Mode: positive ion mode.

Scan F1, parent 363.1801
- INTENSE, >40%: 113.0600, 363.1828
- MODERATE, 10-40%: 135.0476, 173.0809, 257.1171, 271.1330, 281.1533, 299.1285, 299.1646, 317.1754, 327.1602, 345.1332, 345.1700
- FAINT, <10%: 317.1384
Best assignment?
Losses from the precursor: H2O to 345.1700, 2 H2O to 327.1602, CH2O2 to 317.1754, CH2O2 + H2O to 299.1646. Main product ions: 345.1700 C20H25O5+, 327.1602 C20H23O4+, 113.0600 C6H9O2+. Likely formula C20H26O6 ([M+H]+, ion C20H27O6+). (p = 0.84). Elutes at 5.5 min.

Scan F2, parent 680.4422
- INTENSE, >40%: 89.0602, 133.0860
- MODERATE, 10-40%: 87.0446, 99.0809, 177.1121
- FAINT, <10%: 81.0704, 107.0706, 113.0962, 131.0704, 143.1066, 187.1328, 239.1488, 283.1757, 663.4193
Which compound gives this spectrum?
Fragment formulas: 177.1121 C8H17O4+, 133.0860 C6H13O3+, 99.0809 C6H11O+, 89.0602 C4H9O2+. Tentatively OCCOCCOCCOCCOCCOCCOCCCCOCCOCCOCCOCCOCCOCCOCCO or a related isomer (C30H62O15, [M+NH4]+). (p = 0.52). Elutes at 5.6 min.
Candidates for C30H62O15 [M+NH4]+, with the chance of each: 0.30 CCOCCOCCOCCOCCOCCOCCOCCOCCOCCOCCOCCOCCOCCOCCO; 0.17 OCCOCCOCCOCCOCCOCCOCCCCOCCOCCOCCOCCOCCOCCOCCO; 0.53 not listed

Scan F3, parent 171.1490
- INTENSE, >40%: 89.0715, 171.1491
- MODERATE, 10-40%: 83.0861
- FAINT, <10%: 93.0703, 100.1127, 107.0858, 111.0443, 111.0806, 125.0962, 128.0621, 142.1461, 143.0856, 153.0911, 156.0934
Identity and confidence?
Likely formula C9H18N2O ([M+H]+, ion C9H19N2O+). (p = 0.88). Elutes at 5.6 min.
Candidates for C9H18N2O [M+H]+, with the chance of each: 0.24 3-Cyclohexyl-1,1-dimethylurea, CN(C)C(=O)NC1CCCCC1; 0.05 1-Cyclohexyl-3-ethylurea, CCNC(=O)NC1CCCCC1; 0.71 not listed

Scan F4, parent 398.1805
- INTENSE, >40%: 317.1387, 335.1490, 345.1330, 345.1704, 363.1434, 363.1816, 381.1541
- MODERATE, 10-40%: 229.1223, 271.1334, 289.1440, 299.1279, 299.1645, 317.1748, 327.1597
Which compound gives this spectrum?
Peaks explained: 381.1541 C19H25O8+, 345.1330 C19H21O6+, 335.1490 C18H23O6+, 317.1387 C18H21O5+, 299.1279 C18H19O4+, 271.1334 C17H19O3+. Likely formula C19H24O8 ([M+NH4]+, ion C19H28NO8+). (p = 0.97). Elutes at 5.6 min.

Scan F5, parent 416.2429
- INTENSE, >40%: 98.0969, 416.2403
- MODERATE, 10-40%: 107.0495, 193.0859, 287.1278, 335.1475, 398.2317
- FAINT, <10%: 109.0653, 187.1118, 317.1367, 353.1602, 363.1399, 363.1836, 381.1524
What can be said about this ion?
Fragments with one fitting formula: 109.0653 C7H9O+, 107.0495 C7H7O+, 98.0969 C6H12N+. No confident formula. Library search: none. Elutes at 5.6 min.

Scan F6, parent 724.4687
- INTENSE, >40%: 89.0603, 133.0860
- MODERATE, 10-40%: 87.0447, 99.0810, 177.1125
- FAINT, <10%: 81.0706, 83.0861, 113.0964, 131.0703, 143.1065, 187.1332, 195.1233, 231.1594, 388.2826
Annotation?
Fragments: 133.0860 C6H13O3+, 89.0603 C4H9O2+. Tentative composition C32H70NO16+. (p = 0.59). Elutes at 5.7 min.
Candidates for C32H66O16 [M+NH4]+, with the chance of each: 0.11 OCCOCCOCCOCCOCCOCCOCCOCCCCOCCOCCOCCOCCOCCOCCOCCO (in silico); 0.04 CCOCCOCCOCCOCCOCCOCCOCCOCCOCCOCCOCCOCCOCCOCCOCCO; 0.85 not listed

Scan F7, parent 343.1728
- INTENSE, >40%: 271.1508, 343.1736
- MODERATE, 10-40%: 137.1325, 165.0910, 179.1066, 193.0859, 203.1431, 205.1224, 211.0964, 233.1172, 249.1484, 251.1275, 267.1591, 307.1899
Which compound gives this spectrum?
Peaks explained: 233.1172 C14H17O3+, 205.1224 C13H17O2+, 165.0910 C10H13O2+. Tentative composition C15H28NaO7+. (p = 0.65). Elutes at 5.7 min.
Candidates for C15H28O7 [M+Na]+, with the chance of each: 0.10 C=CC(=O)OCCOCCOCCOCCOCCOCC; 0.04 C=CC(=O)OC(C)COCC(COCC(C)O)OCC(C)O; 0.86 not listed

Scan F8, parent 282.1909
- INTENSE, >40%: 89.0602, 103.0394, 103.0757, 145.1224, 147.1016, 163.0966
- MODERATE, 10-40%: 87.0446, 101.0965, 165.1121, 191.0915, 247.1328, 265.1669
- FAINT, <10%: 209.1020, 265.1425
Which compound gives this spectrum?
Fragments: 103.0394 C4H7O3+, 89.0602 C4H9O2+. [M+NH4]+ of C12H24O6; best candidate, uncertain: 2-[2-[2-(2-butoxyethoxy)ethoxy]ethoxy]acetic acid, CCCCOCCOCCOCCOCC(=O)O. (p = 0.51). Elutes at 5.8 min.
Candidates for C12H24O6 [M+NH4]+, with the chance of each: 0.51 2-[2-[2-(2-butoxyethoxy)ethoxy]ethoxy]acetic acid, CCCCOCCOCCOCCOCC(=O)O; 0.49 not listed

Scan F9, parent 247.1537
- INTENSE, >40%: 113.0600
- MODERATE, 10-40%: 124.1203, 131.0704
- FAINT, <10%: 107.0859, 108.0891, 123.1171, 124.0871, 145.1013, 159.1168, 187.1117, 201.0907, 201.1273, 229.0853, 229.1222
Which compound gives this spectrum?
Fragments: 131.0704 C6H11O3+, 113.0600 C6H9O2+. Likely formula C12H22O5 ([M+H]+, ion C12H23O5+). (p = 0.76). Elutes at 5.8 min.

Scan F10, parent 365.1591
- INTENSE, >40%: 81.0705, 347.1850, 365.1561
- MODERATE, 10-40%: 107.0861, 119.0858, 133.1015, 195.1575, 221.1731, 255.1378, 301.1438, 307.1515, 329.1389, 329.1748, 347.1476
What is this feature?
Losses from the precursor: 2 H2O to 329.1389, CH2O2 + H2O to 301.1438. Fragment formulas: 329.1389 C19H21O5+, 301.1438 C18H21O4+, 133.1015 C10H13+, 119.0858 C9H11+, 107.0861 C8H11+, 81.0705 C6H9+. Ion formula C19H25O7+; adduct and structure open. (p = 0.97). Elutes at 5.8 min.

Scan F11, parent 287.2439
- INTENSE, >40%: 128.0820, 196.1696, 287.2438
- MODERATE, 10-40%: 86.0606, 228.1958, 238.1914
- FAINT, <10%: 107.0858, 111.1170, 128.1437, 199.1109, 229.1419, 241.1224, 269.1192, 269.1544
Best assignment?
Fragments: 228.1958 C13H26NO2+, 196.1696 C12H22NO+, 128.0820 C5H10N3O+, 86.0606 C4H8NO+. Likely formula C14H30N4O2 ([M+H]+, ion C14H31N4O2+). (p = 0.74). Elutes at 5.8 min.

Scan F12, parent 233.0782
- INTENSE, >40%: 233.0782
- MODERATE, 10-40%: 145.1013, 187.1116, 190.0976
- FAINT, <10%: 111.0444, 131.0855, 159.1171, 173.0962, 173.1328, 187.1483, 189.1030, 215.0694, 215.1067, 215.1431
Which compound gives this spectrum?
Losses from the precursor: H2O to 215.0694. Peaks explained: 215.0694 C11H12NaO3+, 131.0855 C10H11+, 111.0444 C6H7O2+. Likely formula C11H14O4 ([M+Na]+, ion C11H14NaO4+). (p = 0.75). Elutes at 5.9 min.

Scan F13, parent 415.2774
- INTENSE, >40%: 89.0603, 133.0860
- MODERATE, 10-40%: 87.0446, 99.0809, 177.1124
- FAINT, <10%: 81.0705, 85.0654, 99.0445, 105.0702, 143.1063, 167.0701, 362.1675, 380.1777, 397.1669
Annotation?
Fragments with one fitting formula: 133.0860 C6H13O3+, 89.0603 C4H9O2+, 87.0446 C4H7O2+. Often a marker: 133.0860 (polyethylene glycol unit), 89.0603 (polyethylene glycol unit); isomers are possible. No confident formula. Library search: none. Elutes at 5.9 min.

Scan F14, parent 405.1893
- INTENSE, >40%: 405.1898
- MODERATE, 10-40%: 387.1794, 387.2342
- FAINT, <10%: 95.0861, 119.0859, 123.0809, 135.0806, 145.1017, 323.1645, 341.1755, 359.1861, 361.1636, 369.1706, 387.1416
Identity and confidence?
Losses from the precursor: H2O to 387.1794, 2 H2O to 369.1706, CH2O2 to 359.1861, CH2O2 + H2O to 341.1755. Likely formula C22H28O7 ([M+H]+, ion C22H29O7+). A better scan would help confirm this. (p = 0.71). Elutes at 5.9 min.

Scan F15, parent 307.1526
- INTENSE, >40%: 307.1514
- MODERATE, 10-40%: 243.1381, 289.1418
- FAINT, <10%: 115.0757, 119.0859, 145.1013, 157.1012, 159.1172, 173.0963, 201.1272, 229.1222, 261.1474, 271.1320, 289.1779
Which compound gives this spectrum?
Losses from the precursor: 2 H2O to 271.1320, CH2O2 to 261.1474, CH2O2 + H2O to 243.1381, C6H10O5 to 145.1013. Fragments with one fitting formula: 159.1172 C12H15+, 157.1012 C12H13+, 145.1013 C11H13+. No confident formula. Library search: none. Elutes at 5.9 min.

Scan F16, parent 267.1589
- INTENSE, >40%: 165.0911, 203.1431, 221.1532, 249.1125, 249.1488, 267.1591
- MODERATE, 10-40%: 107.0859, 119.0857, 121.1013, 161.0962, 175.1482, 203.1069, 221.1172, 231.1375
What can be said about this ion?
Losses from the precursor: H2O to 249.1488, 2 H2O to 231.1375, CH2O2 to 221.1532, CH2O2 + H2O to 203.1431. Peaks explained: 249.1488 C15H21O3+, 203.1431 C14H19O+. Ion formula C15H23O4+; adduct and structure open. (p = 1.00). Elutes at 5.9 min.

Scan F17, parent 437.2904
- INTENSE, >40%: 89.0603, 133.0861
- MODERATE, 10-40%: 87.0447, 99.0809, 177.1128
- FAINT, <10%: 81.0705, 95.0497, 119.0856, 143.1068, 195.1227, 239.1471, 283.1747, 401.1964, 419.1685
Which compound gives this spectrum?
Tentative formulas, best first: C25H41O6+ (score 0.51, explains 84%). If C25H41O6+: main product ions: 195.1227 C8H19O5+, 143.1068 C8H15O2+, 99.0809 C6H11O+, 95.0497 C6H7O+, 87.0447 C4H7O2+, 81.0705 C6H9+. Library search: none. Elutes at 5.9 min.

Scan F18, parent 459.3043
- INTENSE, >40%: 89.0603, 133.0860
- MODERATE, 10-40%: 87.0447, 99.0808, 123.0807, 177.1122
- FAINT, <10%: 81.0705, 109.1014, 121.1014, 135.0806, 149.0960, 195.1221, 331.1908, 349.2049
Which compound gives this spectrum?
Fragments with one fitting formula: 133.0860 C6H13O3+, 123.0807 C8H11O+, 89.0603 C4H9O2+. Often a marker: 133.0860 (polyethylene glycol unit), 89.0603 (polyethylene glycol unit); isomers are possible. No confident formula. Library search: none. Elutes at 6.0 min.

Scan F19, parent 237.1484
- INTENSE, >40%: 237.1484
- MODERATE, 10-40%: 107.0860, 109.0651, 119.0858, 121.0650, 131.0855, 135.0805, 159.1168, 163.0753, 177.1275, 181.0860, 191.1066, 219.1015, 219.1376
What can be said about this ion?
Losses from the precursor: H2O to 219.1376, C2H6O to 191.1066, C4H8 to 181.0860, C2H4O2 to 177.1275. Peaks explained: 181.0860 C10H13O3+, 177.1275 C12H17O+, 159.1168 C12H15+. Likely formula C14H20O3 ([M+H]+, ion C14H21O3+). (p = 0.89). Elutes at 6.0 min.

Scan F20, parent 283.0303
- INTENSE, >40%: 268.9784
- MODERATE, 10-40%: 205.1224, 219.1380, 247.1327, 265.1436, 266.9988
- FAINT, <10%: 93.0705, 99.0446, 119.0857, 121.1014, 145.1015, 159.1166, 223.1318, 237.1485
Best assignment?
No confident formula. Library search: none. Elutes at 6.1 min.

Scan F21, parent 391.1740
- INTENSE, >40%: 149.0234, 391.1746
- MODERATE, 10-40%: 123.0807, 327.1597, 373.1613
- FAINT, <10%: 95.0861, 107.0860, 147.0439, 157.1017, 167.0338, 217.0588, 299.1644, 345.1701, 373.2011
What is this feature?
Losses from the precursor: CH2O2 + H2O to 327.1597. Main product ions: 327.1597 C20H23O4+, 149.0234 C8H5O3+, 123.0807 C8H11O+. Likely formula C21H26O7 ([M+H]+, ion C21H27O7+). (p = 0.78). Elutes at 6.1 min.

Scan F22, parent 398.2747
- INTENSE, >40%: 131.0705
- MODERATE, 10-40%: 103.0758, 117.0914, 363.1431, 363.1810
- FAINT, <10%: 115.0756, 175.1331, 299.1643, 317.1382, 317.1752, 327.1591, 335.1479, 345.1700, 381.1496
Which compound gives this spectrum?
Likely formula C18H36O8 ([M+NH4]+, ion C18H40NO8+). A better scan would help confirm this. (p = 0.90). Elutes at 6.1 min.

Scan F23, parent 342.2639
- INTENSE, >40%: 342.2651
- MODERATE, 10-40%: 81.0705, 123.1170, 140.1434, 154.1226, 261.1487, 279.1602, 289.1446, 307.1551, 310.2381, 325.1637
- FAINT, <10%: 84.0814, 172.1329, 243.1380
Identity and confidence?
Losses from the precursor: CH4O to 310.2381. Fragment formulas: 310.2381 C18H32NO3+, 154.1226 C9H16NO+, 140.1434 C9H18N+, 123.1170 C9H15+. Ion formula C19H36NO4+; adduct and structure open. (p = 0.91). Elutes at 6.2 min.

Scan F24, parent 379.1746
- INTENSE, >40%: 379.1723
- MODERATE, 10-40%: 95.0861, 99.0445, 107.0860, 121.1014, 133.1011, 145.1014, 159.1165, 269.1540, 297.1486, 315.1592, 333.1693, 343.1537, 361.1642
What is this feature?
Losses from the precursor: H2O to 361.1642, 2 H2O to 343.1537, CH2O2 to 333.1693, CH2O2 + H2O to 315.1592. Fragments with one fitting formula: 145.1014 C11H13+, 107.0860 C8H11+, 99.0445 C5H7O2+. No confident formula. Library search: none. Elutes at 6.2 min.

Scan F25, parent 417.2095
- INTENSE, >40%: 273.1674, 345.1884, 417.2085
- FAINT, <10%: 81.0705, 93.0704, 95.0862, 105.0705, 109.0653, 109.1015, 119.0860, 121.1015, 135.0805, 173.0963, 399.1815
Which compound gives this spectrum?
Fragments: 345.1884 C15H30NaO7+, 273.1674 C12H26NaO5+. Likely formula C18H34O9 ([M+Na]+, ion C18H34NaO9+). Class: Carboxylic acids and derivatives. (p = 0.90). Elutes at 6.3 min.
Candidates for C18H34O9 [M+Na]+, with the chance of each: 0.15 O=C(O)CCOCCCOCCCOCCCOCCCOCCC(=O)O (in silico); 0.08 C=CCOCCOCCOCCOCCOCCOCCOCCC(=O)O; 0.77 not listed

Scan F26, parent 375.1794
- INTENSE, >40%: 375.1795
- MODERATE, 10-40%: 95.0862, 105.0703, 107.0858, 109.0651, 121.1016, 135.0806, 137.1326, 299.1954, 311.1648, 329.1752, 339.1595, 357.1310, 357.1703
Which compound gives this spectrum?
Losses from the precursor: H2O to 357.1703, 2 H2O to 339.1595, CH2O2 to 329.1752, CH2O2 + H2O to 311.1648. Likely formula C21H26O6 ([M+H]+, ion C21H27O6+). (p = 0.84). Elutes at 6.4 min.

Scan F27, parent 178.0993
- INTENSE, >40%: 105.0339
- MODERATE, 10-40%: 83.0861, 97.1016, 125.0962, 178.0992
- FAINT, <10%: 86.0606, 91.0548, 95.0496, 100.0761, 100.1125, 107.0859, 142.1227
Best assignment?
Fragments: 100.0761 C5H10NO+, 97.1016 C7H13+, 83.0861 C6H11+. [M+H]+ of C8H16ClNO; best candidate, uncertain: 8-chlorooctanamide, NC(=O)CCCCCCCCl. (p = 0.57). Elutes at 6.5 min.
Candidates for C8H16ClNO [M+H]+, with the chance of each: 0.57 8-chlorooctanamide, NC(=O)CCCCCCCCl; 0.43 not listed

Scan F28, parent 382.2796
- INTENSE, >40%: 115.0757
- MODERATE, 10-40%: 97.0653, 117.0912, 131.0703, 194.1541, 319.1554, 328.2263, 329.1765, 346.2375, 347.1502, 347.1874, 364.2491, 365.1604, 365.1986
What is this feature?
Likely formula C18H36O7 ([M+NH4]+, ion C18H40NO7+). A better scan would help confirm this. (p = 0.89). Elutes at 6.5 min.

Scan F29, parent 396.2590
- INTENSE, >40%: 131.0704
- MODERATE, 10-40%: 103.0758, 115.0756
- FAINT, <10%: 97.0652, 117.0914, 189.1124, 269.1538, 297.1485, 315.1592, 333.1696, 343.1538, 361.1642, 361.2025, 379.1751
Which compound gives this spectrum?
Assigned ions: 131.0704 C6H11O3+, 115.0756 C6H11O2+, 103.0758 C5H11O2+, 97.0652 C6H9O+. Tentative composition C18H38NO8+. (p = 0.53). Elutes at 6.5 min.

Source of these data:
Source given for the study: environmental samples
Mass spectrometer: Q Exactive
Preparation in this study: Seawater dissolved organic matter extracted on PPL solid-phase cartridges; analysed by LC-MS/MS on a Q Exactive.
Extract: PPL solid phase extraction
Setting: coastal survey (SMART)
Material: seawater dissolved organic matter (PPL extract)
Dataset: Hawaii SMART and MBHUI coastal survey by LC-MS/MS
